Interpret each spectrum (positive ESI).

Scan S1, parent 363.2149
90.9767 2
121.1011 1
174.0916 2
175.0951 2
192.1025 5
193.1056 4
210.1129 3
211.1161 4
275.1982 39 C16H28NaO2+ (loss of C3H4O3)
301.2134 15 C18H30NaO2+ (loss of CH2O3)
317.2082 6 C18H30NaO3+ (loss of CH2O2)
345.1669 2
345.2035 23 C19H30NaO4+ (loss of H2O)
363.2150 100 precursor
Likely formula C19H32O5 ([M+Na]+, ion C19H32NaO5+). Retention time: 9.2 min.

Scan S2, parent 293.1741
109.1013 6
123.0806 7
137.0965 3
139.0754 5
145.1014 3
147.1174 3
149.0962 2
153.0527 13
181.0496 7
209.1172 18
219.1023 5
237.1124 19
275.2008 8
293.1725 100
Mass differences fit C4H8 to 237.1124, C6H10O4 to 147.1174. Fragments with one fitting formula: 149.0962 C10H13O+, 147.1174 C11H15+, 145.1014 C11H13+, 137.0965 C9H13O+, 123.0806 C8H11O+, 109.1013 C8H13+. Retention time: 9.3 min.

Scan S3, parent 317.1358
95.0856 5 C7H11+
107.0854 3 C8H11+
119.0859 3 C9H11+ (loss of C7H11NaO5)
121.1014 3 C9H13+ (loss of C7H9NaO5)
123.0808 3 C8H11O+ (loss of C8H11NaO4)
137.0961 3 C9H13O+ (loss of C7H9NaO4)
191.1435 3 C13H19O+ (loss of C3H3NaO4)
197.1327 5 C15H17+ (loss of CH5NaO5)
225.1272 3 C16H17O+ (loss of H5NaO4)
271.2060 18
276.1648 8
299.1653 3
299.2003 9
317.1361 100 precursor
Likely formula C16H22O5 ([M+Na]+, ion C16H22NaO5+). This scan alone may not settle the call. Retention time: 9.3 min.

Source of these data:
Species: Pseudo-nitzschia delicatissima
Mass spectrometer: Q-Exactive
Preparation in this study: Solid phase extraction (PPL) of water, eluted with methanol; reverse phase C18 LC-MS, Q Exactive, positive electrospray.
Sample metadata: material: culture dissolved organic matter; extract: filtered (DOM)
Study: Pseudonitzschia Metabolomes
MassIVE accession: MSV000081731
